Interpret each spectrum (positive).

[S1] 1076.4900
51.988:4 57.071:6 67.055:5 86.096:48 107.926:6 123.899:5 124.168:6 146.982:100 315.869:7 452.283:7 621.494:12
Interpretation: By mass alone: 86.096 C5H12N+, 67.055 C5H7+, 57.071 C4H9+. Formula: undetermined. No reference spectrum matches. RT 404 s.

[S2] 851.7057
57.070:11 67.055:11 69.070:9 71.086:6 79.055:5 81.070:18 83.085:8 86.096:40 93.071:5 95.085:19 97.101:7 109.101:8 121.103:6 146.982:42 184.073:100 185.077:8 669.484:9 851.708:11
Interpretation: By mass alone: 109.101 C8H13+, 97.101 C7H13+, 95.085 C7H11+, 93.071 C7H9+, 86.096 C5H12N+, 83.085 C6H11+, 81.070 C6H9+, 71.086 C5H11+, 69.070 C5H9+, 67.055 C5H7+, 57.070 C4H9+. Formula: undetermined. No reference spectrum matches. RT 408 s.

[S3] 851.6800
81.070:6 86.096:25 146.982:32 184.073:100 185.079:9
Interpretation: By mass alone: 86.096 C5H12N+, 81.070 C6H9+. Formula: undetermined. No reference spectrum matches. RT 414 s.

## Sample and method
Organism or sample type: Homo sapiens
Mass spectrometer: Q Exactive
Preparation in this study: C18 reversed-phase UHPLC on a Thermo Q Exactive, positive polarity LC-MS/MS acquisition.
This injection: method: C18 RP-UHPLC, positive mode, Q Exactive; material: blood plasma
Dataset: ONR HumanStudy
